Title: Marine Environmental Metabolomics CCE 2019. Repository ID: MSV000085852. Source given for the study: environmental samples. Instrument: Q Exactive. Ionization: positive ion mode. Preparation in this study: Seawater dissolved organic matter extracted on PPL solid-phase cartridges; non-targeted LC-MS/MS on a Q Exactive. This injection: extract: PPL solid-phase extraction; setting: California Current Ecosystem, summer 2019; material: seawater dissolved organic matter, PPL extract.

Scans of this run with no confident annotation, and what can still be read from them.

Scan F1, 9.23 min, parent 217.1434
125.096 (100, C8H13O+ (C3H8O3 lost)), 97.102 (74, C7H13+), 203.128 (52, C10H19O4+ (CH2 lost)), 107.086 (33, C8H11+), 135.080 (25, C9H11O+ (C2H10O3 lost)), 153.091 (19, C9H13O2+ (C2H8O2 lost)), 83.086 (17, C6H11+), 79.055 (10, C6H7+), 157.122 (9, C9H17O2+ (C2H4O2 lost)), 93.070 (8, C7H9+), 185.117 (7, C10H17O3+ (CH4O lost)), 81.070 (6, C6H9+), 171.102 (5, C9H15O3+ (C2H6O lost))
Interpretation: Likely Dimethyl azelate, COC(=O)CCCCCCCC(=O)OC (C11H20O4, [M+H]+). (p = 0.71).
Structure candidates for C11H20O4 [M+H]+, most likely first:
- 0.71 Dimethyl azelate, COC(=O)CCCCCCCC(=O)OC
- 0.04 10-Methoxy-10-oxodecanoic acid, COC(=O)CCCCCCCCC(=O)O
- 0.25 other

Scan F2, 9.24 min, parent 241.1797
133.101 (100), 223.169 (92, C14H23O2+ (H2O lost)), 187.148 (65, C14H19+ (3 H2O lost)), 205.159 (32, C14H21O+ (2 H2O lost)), 121.101 (25), 95.086 (23, C7H11+), 159.117 (18, C12H15+ (C2H10O3 lost)), 139.112 (17, C9H15O+), 91.055 (17, C7H7+), 131.086 (16, C10H11+), 81.070 (16, C6H9+), 149.132 (15, C11H17+ (C3H8O3 lost)), 241.180 (13, precursor), 177.164 (13, C13H21+ (CH2O2 + H2O lost))
Interpretation: The ion is C14H25O3+. (p = 0.99)

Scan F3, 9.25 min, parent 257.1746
207.138 (100, C13H19O2+ (CH6O2 lost)), 161.132 (45, C12H17+ (C2H8O4 lost)), 225.148 (21, C13H21O3+ (CH4O lost)), 243.159 (19, C13H23O4+ (CH2 lost)), 189.127 (14, C13H17O+ (CH8O3 lost)), 179.143 (12, C12H19O+ (C2H6O3 lost)), 119.086 (9, C9H11+), 123.081 (8, C8H11O+), 133.101 (7), 239.164 (6), 171.117 (6, C13H15+ (CH10O4 lost)), 147.117 (6, C11H15+), 95.086 (5, C7H11+), 105.070 (5, C8H9+)
Interpretation: A weak lead: FA 13:2;O2 methyl ester, C14H24O4, [M+H]+. (p = 0.54)

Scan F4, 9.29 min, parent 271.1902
226.123 (100), 228.126 (53), 243.150 (47), 239.164 (36, C14H23O3+ (CH4O lost)), 95.086 (26, C7H11+), 211.170 (25, C13H23O2+ (C2H4O2 lost)), 81.071 (21, C6H9+), 211.097 (21), 119.086 (19, C9H11+), 271.192 (19, precursor), 109.102 (19, C8H13+), 107.086 (18, C8H11+), 256.121 (18), 133.101 (18)
Interpretation: C15H27O4+; most likely C15H26O4 as [M+H]+. No structure assigned. (p = 0.84)

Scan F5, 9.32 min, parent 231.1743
231.174 (100, precursor), 213.128 (88), 171.117 (50, C13H15+ (C3H8O lost)), 213.163 (45), 157.101 (31, C12H13+ (C4H10O lost)), 147.117 (29, C11H15+ (C5H8O lost)), 185.132 (27, C14H17+ (C2H6O lost)), 133.101 (26), 145.101 (25), 131.085 (24, C10H11+), 189.127 (23, C13H17O+ (C3H6 lost)), 143.086 (23, C11H11+ (C5H12O lost)), 105.070 (22, C8H9+), 203.107 (22)
Interpretation: The ion is C16H23O+. (p = 1.00)

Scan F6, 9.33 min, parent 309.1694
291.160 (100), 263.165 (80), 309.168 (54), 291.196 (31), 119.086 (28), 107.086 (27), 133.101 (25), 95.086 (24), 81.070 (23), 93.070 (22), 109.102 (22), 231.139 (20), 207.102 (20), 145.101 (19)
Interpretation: Losses from the precursor: H2O to 291.160, CH2O2 to 263.165. Small ions: 119.086 C9H11+, 109.102 C8H13+, 107.086 C8H11+, 95.086 C7H11+, 93.070 C7H9+, 81.070 C6H9+. No confident formula. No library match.

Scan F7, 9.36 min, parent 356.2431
90.056 (100, C3H8NO2+), 242.139 (52, C12H20NO4+), 95.086 (51, C7H11+), 328.228 (44), 85.029 (29, C4H5O2+), 307.154 (27), 107.086 (26, C8H11+), 249.184 (25), 81.071 (24, C6H9+), 125.096 (23, C8H13O+), 282.222 (23), 93.070 (20, C7H9+), 121.101 (19), 109.102 (19, C8H13+)
Interpretation: Best ion formula, uncertain: C19H34NO5+. (p = 0.78)

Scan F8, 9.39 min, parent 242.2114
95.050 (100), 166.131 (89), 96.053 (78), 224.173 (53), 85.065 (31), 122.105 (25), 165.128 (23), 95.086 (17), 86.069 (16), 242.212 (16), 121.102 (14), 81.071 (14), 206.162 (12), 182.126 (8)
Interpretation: C14H28NO2+; most likely C14H24O2 as [M+NH4]+. No structure assigned.

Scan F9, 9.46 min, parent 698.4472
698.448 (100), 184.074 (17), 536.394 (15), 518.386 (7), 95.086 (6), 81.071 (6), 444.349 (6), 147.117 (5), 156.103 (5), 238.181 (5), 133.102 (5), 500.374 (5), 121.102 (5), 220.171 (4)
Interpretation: Losses from the precursor: C6H12O6 to 518.386. Small ions: 156.103 C8H14NO2+, 147.117 C11H15+, 95.086 C7H11+, 81.071 C6H9+. No confident formula. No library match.

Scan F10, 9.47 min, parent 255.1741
237.185 (100), 255.174 (49, precursor), 197.133 (28, C15H17+ (C3H6O lost)), 95.086 (20, C7H11+), 191.180 (20), 121.101 (18), 109.102 (18, C8H13+), 201.164 (16, C15H21+ (C3H2O lost)), 161.133 (15, C12H17+ (C6H6O lost)), 213.164 (15, C16H21+ (C2H2O lost)), 93.070 (14, C7H9+), 81.071 (14, C6H9+), 119.086 (13, C9H11+), 135.117 (13, C10H15+)
Interpretation: The ion is C18H23O+. (p = 0.94)

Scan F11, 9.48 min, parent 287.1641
287.164 (100, precursor), 252.204 (90), 229.122 (69, C15H17O2+ (C3H6O lost)), 95.086 (42, C7H11+), 81.071 (39, C6H9+), 241.140 (36), 237.185 (32), 187.112 (32, C13H15O+), 147.117 (30, C11H15+), 153.127 (30, C10H17O+), 149.096 (27, C10H13O+), 121.101 (26), 205.123 (25, C13H17O2+ (C5H6O lost)), 159.117 (23, C12H15+)
Interpretation: The ion is C18H23O3+. (p = 0.99)

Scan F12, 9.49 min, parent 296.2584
278.248 (100, C18H32NO+ (H2O lost)), 81.071 (48, C6H9+), 95.086 (39, C7H11+), 121.101 (36), 107.086 (33, C8H11+), 109.102 (30, C8H13+), 264.110 (23), 79.055 (23, C6H7+), 91.055 (21, C7H7+), 93.070 (20, C7H9+), 86.061 (19, C4H8NO+), 261.185 (18), 83.086 (17, C6H11+), 133.101 (17)
Interpretation: A weak lead: SPB 18:3;O2, C18H33NO2, [M+H]+. (p = 0.60)

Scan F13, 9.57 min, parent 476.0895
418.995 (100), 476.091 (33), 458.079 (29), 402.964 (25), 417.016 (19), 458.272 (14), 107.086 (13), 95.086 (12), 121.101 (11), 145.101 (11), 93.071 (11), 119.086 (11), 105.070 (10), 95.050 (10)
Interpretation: Losses from the precursor: H2O to 458.079. Small ions: 119.086 C9H11+, 107.086 C8H11+, 105.070 C8H9+, 95.086 C7H11+, 95.050 C6H7O+, 93.071 C7H9+. No confident formula. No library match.

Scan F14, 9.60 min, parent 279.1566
279.157 (100, precursor), 251.047 (27), 261.185 (23), 95.086 (21, C7H11+), 81.071 (18, C6H9+), 109.102 (15, C8H13+), 121.101 (14), 149.023 (13), 159.117 (12, C12H15+), 219.057 (12), 147.117 (12, C11H15+), 145.101 (12), 133.101 (12), 119.086 (11, C9H11+)
Interpretation: C14H24NaO4+; most likely C14H24O4 as [M+Na]+. No structure assigned. This ion alone may not settle the call. (p = 0.78)

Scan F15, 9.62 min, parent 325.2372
215.179 (100, C16H23+), 135.117 (92, C10H15+), 233.190 (90, C16H25O+ (C3H8O3 lost)), 81.070 (64, C6H9+), 93.070 (63, C7H9+), 121.101 (61), 149.133 (59, C11H17+), 95.086 (51, C7H11+), 107.086 (44, C8H11+), 79.055 (39, C6H7+), 133.101 (35), 159.117 (35, C12H15+), 131.086 (33, C10H11+), 109.102 (33, C8H13+)
Interpretation: Probably MG 16:3, C19H32O4, as [M+H]+. (p = 0.88)

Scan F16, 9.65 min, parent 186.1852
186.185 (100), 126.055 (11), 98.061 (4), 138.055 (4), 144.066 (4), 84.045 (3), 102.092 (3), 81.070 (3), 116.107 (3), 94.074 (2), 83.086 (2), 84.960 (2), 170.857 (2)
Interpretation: C11H24NO+; most likely C11H23NO as [M+H]+. No structure assigned.

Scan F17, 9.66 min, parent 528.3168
215.179 (100, C16H23+), 131.086 (53, C10H11+), 239.180 (52, C18H23+), 133.101 (51), 145.101 (50), 173.133 (49, C13H17+), 119.086 (45, C9H11+), 257.190 (43, C18H25O+), 159.117 (41, C12H15+), 105.070 (40, C8H9+), 93.070 (40, C7H9+), 91.055 (36, C7H7+), 229.195 (35, C17H25+), 121.101 (34)
Interpretation: Best ion formula, uncertain: C27H46NO9+. (p = 0.60)

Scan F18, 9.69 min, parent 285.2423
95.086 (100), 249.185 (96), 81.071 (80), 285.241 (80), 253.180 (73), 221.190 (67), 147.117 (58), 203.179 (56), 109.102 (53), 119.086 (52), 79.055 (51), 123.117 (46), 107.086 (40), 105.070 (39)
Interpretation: Small ions: 123.117 C9H15+, 109.102 C8H13+, 95.086 C7H11+, 81.071 C6H9+, 79.055 C6H7+. No confident formula. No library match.

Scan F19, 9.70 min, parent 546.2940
285.242 (100, C17H33O3+), 211.206 (24, C14H27O+), 95.086 (16, C7H11+), 303.253 (10), 109.101 (9, C8H13+), 81.070 (8, C6H9+), 85.102 (7, C6H13+), 229.216 (5, C14H29O2+), 123.117 (5, C9H15+), 125.000 (5), 97.102 (5, C7H13+), 111.117 (5, C8H15+), 187.019 (5)
Interpretation: A weak lead: SQMG 14:0, C23H44O11S, [M+NH4]+. (p = 0.67)

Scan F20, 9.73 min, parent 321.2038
321.205 (100, precursor), 303.196 (19), 145.101 (13), 119.086 (13, C9H11+), 133.101 (12), 275.201 (12), 159.117 (11, C12H15+), 173.133 (11, C13H17+), 107.086 (10, C8H11+), 81.071 (10, C6H9+), 121.101 (10), 131.086 (10, C10H11+), 95.086 (10, C7H11+), 229.159 (10, C16H21O+ (CH9NaO3 lost))
Interpretation: Best ion formula, uncertain: C17H30NaO4+. This ion alone may not settle the call. (p = 0.86)

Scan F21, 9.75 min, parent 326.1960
111.081 (100, C7H11O+), 207.102 (37, C12H15O3+), 179.107 (15, C11H15O2+), 225.112 (11, C12H17O4+), 326.196 (9, precursor), 95.086 (7, C7H11+), 119.086 (6, C9H11+), 151.112 (6, C10H15O+), 309.169 (6), 165.091 (6, C10H13O2+), 101.024 (6, C4H5O3+), 223.133 (6, C13H19O3+), 97.065 (5, C6H9O+), 125.096 (5, C8H13O+)
Interpretation: C17H28NO5+; most likely C17H24O5 as [M+NH4]+. No structure assigned. (p = 0.80)

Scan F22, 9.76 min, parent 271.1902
221.154 (100, C14H21O2+ (CH6O2 lost)), 239.164 (52, C14H23O3+ (CH4O lost)), 175.148 (25, C13H19+ (C2H8O4 lost)), 225.185 (21, C14H25O2+ (CH2O2 lost)), 257.175 (18, C14H25O4+ (CH2 lost)), 203.143 (15, C14H19O+ (CH8O3 lost)), 193.159 (15, C13H21O+ (C2H6O3 lost)), 185.132 (14, C14H17+ (CH10O4 lost)), 123.081 (10, C8H11O+), 155.010 (10), 95.086 (9, C7H11+), 119.086 (8, C9H11+), 81.070 (7, C6H9+), 253.180 (6, C15H25O3+ (H2O lost))
Interpretation: A weak lead: FA 14:2;O2 methyl ester, C15H26O4, [M+H]+. (p = 0.53)

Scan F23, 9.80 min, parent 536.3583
104.107 (100, C5H14NO+), 536.359 (74, precursor), 132.102 (23, C6H14NO2+), 178.107 (5, C7H16NO4+), 388.180 (5), 86.097 (4, C5H12N+), 390.177 (4)
Interpretation: The ion is C30H50NO7+. A better scan would help confirm this. (p = 0.92)

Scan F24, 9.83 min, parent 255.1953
237.185 (100, C15H25O2+ (H2O lost)), 197.133 (89), 123.081 (84, C8H11O+), 151.112 (71, C10H15O+), 137.096 (70, C9H13O+), 213.164 (51), 119.086 (51, C9H11+), 95.086 (44, C7H11+), 93.070 (41, C7H9+), 121.101 (35), 109.102 (35, C8H13+), 135.117 (35, C10H15+), 211.148 (32), 85.065 (31, C5H9O+)
Interpretation: C15H27O3+; most likely C15H26O3 as [M+H]+. No structure assigned. (p = 0.84)

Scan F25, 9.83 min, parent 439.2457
285.242 (100, C17H33O3+), 155.010 (44, C3H8O5P+), 95.086 (26, C7H11+), 421.233 (17), 81.071 (16, C6H9+), 109.101 (14, C8H13+), 98.985 (14, H4O4P+), 107.086 (11, C8H11+), 121.101 (10), 123.117 (9, C9H15+), 157.101 (8, C12H13+), 119.086 (8, C9H11+), 105.070 (8, C8H9+), 95.050 (7, C6H7O+)
Interpretation: Probably LPG 14:0, C20H41O9P, as [M+H-H2O]+. (p = 0.71)

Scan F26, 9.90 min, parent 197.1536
141.091 (100, C8H13O2+ (C4H8 lost)), 197.154 (79, precursor), 95.086 (15, C7H11+), 141.055 (8), 179.107 (7), 83.050 (6, C5H7O+), 81.071 (6, C6H9+), 186.029 (4), 127.076 (4, C7H11O2+ (C5H10 lost))
Interpretation: C12H21O2+; most likely C12H20O2 as [M+H]+. No structure assigned. (p = 0.90)

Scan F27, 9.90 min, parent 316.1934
149.060 (100, C9H9O2+), 150.063 (97), 226.043 (42), 169.105 (36, C10H17S+), 215.110 (36, C11H19O2S+), 203.180 (36, C15H23+), 127.112 (29, C8H15O+), 109.102 (29, C8H13+), 224.064 (27), 105.034 (27, C7H5O+), 281.212 (24), 111.081 (20, C7H11O+), 300.062 (20), 232.137 (19, C11H22NO2S+ (C5H8O lost))
Interpretation: C16H30NO3S+; most likely C16H29NO3S as [M+H]+. No structure assigned. A better scan would help confirm this. (p = 0.87)

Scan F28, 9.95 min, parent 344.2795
309.242 (100), 95.086 (100, C7H11+), 291.232 (99, C19H31O2+ (2 H2O + NH3 lost)), 81.071 (85, C6H9+), 121.101 (58), 245.227 (55, C18H29+ (CH9NO4 lost)), 109.102 (55, C8H13+), 135.117 (54, C10H15+), 149.133 (49, C11H17+), 263.237 (47, C18H31O+ (CH7NO3 lost)), 107.086 (40, C8H11+), 123.117 (37, C9H15+), 93.070 (36, C7H9+), 147.117 (35, C11H15+)
Interpretation: C19H38NO4+; most likely C19H34O4 as [M+NH4]+. No structure assigned. (p = 0.95)

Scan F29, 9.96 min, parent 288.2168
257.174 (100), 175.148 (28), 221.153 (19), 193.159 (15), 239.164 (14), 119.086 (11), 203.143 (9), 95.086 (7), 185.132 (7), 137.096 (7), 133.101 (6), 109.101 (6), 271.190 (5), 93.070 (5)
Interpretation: C15H30NO4+; most likely C15H26O4 as [M+NH4]+. No structure assigned.
